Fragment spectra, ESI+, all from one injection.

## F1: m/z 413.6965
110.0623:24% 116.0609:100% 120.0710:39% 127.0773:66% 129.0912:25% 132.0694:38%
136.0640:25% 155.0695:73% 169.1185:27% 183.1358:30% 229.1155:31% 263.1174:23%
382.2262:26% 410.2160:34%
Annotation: By mass alone: 129.0912 C7H13O2+. tR 3.2 min.

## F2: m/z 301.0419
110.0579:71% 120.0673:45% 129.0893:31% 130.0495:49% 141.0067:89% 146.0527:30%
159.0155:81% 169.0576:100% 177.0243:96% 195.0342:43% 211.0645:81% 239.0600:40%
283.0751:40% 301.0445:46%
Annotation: By mass alone: 130.0495 C5H8NO3+. tR 2.6 min.

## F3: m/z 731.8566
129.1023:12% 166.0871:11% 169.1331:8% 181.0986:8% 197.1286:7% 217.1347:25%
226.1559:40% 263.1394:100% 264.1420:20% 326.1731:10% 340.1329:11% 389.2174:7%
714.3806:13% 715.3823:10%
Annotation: By mass alone: 166.0871 C9H12NO2+, 129.1023 C6H13N2O+. tR 4.3 min.

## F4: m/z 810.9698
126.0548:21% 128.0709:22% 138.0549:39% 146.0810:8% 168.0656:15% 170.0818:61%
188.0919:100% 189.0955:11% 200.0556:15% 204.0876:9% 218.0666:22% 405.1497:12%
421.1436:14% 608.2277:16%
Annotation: By mass alone: 170.0818 C8H12NO3+, 168.0656 C8H10NO3+, 146.0810 C6H12NO3+, 128.0709 C6H10NO2+. tR 2.3 min.

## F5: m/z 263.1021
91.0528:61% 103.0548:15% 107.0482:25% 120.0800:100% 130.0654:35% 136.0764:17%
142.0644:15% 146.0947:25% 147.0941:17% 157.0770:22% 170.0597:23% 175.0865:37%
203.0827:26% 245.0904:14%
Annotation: Best ion formula, uncertain: C13H15N2O4+. Class: Carboxylic acids and derivatives. tR 1.9 min.
Annotated peaks: 103.0548 = C8H7+ | 107.0482 = C7H7O+ | 120.0800 = C8H10N+ | 130.0654 = C9H8N+ | 136.0764 = C8H10NO+ | 142.0644 = C10H8N+ | 170.0597 = C11H8NO+ (loss of C2H7NO3) | 175.0865 = C10H11N2O+ (loss of C3H4O3) | 245.0904 = C13H13N2O3+ (loss of H2O)
Ranked candidates: Asp-Phe, NC(CC(=O)O)C(=O)NC(Cc1ccccc1)C(=O)O as [M+H-H2O]+, p=0.26 | O=C(O)CC1NC(=O)C(Cc2ccccc2)NC1=O as [M+H]+, p=0.09 | none of these, p=0.65

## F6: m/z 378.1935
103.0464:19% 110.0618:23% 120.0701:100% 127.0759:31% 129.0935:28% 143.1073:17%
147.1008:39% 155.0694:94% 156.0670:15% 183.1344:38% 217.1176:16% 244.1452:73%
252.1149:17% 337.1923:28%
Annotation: By mass alone: 143.1073 C8H15O2+, 127.0759 C7H11O2+. tR 3.1 min.

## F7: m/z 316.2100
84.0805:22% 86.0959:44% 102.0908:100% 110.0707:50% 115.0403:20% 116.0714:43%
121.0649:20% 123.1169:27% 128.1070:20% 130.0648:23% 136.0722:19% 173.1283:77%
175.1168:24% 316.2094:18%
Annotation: By mass alone: 130.0648 C9H8N+, 128.1070 C7H14NO+, 123.1169 C9H15+, 116.0714 C5H10NO2+, 110.0707 C5H8N3+, 86.0959 C5H12N+, 84.0805 C5H10N+. Commonly read as 130.0648 (indole methylene), 110.0707 (histidine immonium), 86.0959 (leucine or isoleucine immonium), though other structures fit. tR 2.3 min.

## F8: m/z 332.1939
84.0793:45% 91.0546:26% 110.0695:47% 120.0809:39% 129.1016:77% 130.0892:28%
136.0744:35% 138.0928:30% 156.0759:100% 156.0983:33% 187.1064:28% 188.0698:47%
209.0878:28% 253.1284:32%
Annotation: By mass alone: 156.0759 C6H10N3O2+, 120.0809 C8H10N+, 91.0546 C7H7+. Commonly read as 120.0809 (phenylalanine immonium), 91.0546 (benzyl or tropylium), though other structures fit. tR 2.2 min.

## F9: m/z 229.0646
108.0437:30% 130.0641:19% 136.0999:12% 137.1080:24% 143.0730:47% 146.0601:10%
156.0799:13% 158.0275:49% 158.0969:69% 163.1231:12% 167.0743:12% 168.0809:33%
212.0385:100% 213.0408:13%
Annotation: Ion C9H13N2O3S+, likely [M+H]+ of C9H12N2O3S; structure open. tR 1.8 min.
Annotated peaks: 108.0437 = C6H6NO+ | 130.0641 = C9H8N+ (loss of H5NO3S) | 136.0999 = C8H12N2+• | 137.1080 = C8H13N2+ (loss of CO3S) | 146.0601 = C9H8NO+ (loss of H5NO2S) | 158.0275 = C6H8NO2S+ (loss of C3H5NO) | 212.0385 = C9H10NO3S+ (loss of NH3)

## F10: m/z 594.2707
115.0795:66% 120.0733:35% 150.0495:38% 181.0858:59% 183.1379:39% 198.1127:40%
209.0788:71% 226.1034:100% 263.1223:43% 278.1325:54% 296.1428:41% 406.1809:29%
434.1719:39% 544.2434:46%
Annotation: No confident match or formula. tR 3.8 min.

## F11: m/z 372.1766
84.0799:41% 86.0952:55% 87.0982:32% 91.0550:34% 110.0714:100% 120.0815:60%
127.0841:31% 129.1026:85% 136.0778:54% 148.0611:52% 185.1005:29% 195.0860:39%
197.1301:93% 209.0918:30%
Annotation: By mass alone: 129.1026 C6H13N2O+, 120.0815 C8H10N+, 91.0550 C7H7+, 84.0799 C5H10N+. Commonly read as 120.0815 (phenylalanine immonium), 91.0550 (benzyl or tropylium), 84.0799 (lysine or pipecolate immonium), though other structures fit. tR 2.2 min.

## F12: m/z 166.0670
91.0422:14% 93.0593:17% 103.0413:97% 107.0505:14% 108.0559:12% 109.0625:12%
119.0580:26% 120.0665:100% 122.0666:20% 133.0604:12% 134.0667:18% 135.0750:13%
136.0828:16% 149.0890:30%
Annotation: No annotation. tR 2.5 min.

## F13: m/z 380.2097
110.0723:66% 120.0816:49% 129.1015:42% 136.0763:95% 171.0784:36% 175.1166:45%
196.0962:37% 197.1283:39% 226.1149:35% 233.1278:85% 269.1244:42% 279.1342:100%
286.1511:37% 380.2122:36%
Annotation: By mass alone: 136.0763 C8H10NO+, 120.0816 C8H10N+. Commonly read as 136.0763 (tyrosine immonium), 120.0816 (phenylalanine immonium), though other structures fit. tR 2.1 min.

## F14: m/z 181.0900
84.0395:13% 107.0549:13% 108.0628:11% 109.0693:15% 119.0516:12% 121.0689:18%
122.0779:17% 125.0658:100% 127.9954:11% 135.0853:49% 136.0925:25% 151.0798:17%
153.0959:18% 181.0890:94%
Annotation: Losses from the precursor: CO to 153.0959, CH2O to 151.0798, CH2O2 to 135.0853, C2H4O2 to 121.0689. tR 2.3 min.

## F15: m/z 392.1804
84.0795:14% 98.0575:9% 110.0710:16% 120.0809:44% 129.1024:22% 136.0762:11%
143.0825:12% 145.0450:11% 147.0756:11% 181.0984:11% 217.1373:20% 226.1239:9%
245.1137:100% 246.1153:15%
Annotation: By mass alone: 147.0756 C5H11N2O3+, 136.0762 C8H10NO+, 129.1024 C6H13N2O+, 120.0809 C8H10N+. Commonly read as 120.0809 (phenylalanine immonium), though other structures fit. tR 2.2 min.

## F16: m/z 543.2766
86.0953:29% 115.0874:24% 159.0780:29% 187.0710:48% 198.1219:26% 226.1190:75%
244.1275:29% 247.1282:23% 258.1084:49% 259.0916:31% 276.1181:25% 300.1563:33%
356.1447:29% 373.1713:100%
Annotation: Ion C23H39N6O9+, likely [M+H]+ of C23H38N6O9; structure open. tR 2.0 min.
Annotated peaks: 86.0953 = C5H12N+ | 115.0874 = C5H11N2O+ | 159.0780 = C9H9N3+• | 187.0710 = C7H11N2O4+ | 198.1219 = C7H14N6O+• | 226.1190 = C10H16N3O3+ | 247.1282 = C10H19N2O5+ | 258.1084 = C10H16N3O5+ | 259.0916 = C10H15N2O6+ | 276.1181 = C10H18N3O6+ | 356.1447 = C15H22N3O7+ | 373.1713 = C15H25N4O7+

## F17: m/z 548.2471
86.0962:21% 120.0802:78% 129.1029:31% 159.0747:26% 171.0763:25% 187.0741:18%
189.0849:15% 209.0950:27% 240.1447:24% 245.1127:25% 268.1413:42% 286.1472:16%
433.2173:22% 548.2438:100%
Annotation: By mass alone: 129.1029 C6H13N2O+, 120.0802 C8H10N+, 86.0962 C5H12N+. Commonly read as 120.0802 (phenylalanine immonium), 86.0962 (leucine or isoleucine immonium), though other structures fit. tR 2.2 min.

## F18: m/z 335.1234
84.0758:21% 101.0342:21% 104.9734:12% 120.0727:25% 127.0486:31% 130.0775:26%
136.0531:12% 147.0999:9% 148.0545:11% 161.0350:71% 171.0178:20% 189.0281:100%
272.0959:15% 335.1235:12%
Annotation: By mass alone: 101.0342 C3H5N2O2+. tR 3.3 min.

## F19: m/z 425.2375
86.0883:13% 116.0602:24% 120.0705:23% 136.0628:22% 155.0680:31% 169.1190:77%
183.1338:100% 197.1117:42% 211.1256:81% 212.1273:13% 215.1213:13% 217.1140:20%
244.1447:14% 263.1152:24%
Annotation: No confident match or formula. tR 3.2 min.

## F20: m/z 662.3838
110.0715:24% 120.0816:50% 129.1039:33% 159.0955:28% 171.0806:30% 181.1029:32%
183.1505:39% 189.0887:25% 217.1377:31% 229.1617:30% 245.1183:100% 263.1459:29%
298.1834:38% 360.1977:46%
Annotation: No annotation. tR 4.2 min.

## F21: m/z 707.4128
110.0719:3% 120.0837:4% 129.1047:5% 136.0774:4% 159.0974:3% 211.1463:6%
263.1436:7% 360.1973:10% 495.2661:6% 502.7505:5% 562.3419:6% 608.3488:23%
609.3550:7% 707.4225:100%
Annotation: No annotation. tR 4.2 min.

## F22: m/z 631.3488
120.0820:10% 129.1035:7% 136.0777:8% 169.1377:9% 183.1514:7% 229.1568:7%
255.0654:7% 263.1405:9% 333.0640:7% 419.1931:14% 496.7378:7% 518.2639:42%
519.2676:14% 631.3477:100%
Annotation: Not annotated. tR 4.0 min.

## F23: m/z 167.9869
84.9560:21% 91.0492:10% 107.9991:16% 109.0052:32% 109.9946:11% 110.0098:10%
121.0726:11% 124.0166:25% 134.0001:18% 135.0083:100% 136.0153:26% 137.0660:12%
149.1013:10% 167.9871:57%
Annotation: Losses from the precursor: H2S to 134.0001. tR 4.0 min.

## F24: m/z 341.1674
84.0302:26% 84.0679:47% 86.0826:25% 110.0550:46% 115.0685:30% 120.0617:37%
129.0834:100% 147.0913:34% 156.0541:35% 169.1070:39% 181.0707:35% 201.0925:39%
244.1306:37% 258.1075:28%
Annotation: By mass alone: 147.0913 C9H11N2+. tR 2.5 min.

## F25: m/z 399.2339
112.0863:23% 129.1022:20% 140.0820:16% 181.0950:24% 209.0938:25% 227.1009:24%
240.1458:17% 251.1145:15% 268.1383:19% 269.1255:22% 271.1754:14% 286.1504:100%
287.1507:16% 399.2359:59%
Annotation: Ion C17H31N6O5+, likely [M+H]+ of C17H30N6O5; structure open. tR 2.1 min.
Annotated peaks: 112.0863 = C5H10N3+ | 129.1022 = C6H13N2O+ | 140.0820 = C6H10N3O+ | 209.0938 = C13H11N3+• | 227.1009 = C8H13N5O3+• | 240.1458 = C10H18N5O2+ | 251.1145 = C11H15N4O3+ | 271.1754 = C12H23N4O3+ | 286.1504 = C11H20N5O4+ | 287.1507 = C15H19N4O2+ | 399.2359 = precursor

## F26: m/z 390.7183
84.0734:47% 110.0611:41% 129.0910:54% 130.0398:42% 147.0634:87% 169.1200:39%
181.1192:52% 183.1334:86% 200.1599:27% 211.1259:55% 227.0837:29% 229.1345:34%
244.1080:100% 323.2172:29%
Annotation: By mass alone: 129.0910 C7H13O2+. tR 2.9 min.

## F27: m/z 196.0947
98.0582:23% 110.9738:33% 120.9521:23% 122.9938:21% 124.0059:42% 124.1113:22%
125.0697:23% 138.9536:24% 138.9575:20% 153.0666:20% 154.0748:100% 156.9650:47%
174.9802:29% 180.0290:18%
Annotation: By mass alone: 124.1113 C8H14N+. tR 2.0 min.

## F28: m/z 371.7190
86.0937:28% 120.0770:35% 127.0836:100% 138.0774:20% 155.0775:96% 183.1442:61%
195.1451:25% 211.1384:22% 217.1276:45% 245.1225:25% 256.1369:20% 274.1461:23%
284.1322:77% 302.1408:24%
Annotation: Unassigned. tR 4.3 min.

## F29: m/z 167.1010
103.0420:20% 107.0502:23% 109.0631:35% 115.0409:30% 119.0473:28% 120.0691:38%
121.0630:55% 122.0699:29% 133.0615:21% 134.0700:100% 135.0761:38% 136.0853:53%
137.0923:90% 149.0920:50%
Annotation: By mass alone: 149.0920 C5H13N2O3+. tR 2.6 min.

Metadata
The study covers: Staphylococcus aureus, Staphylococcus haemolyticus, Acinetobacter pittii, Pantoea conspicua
Instrument: maXis
Run details: extract: 50% methanol; material: bacterial isolate extract; method: C18 reversed phase, positive mode, maXis Impact
Project: Metabolome vs Metagenome Project
Tags: Bacteria, ISS
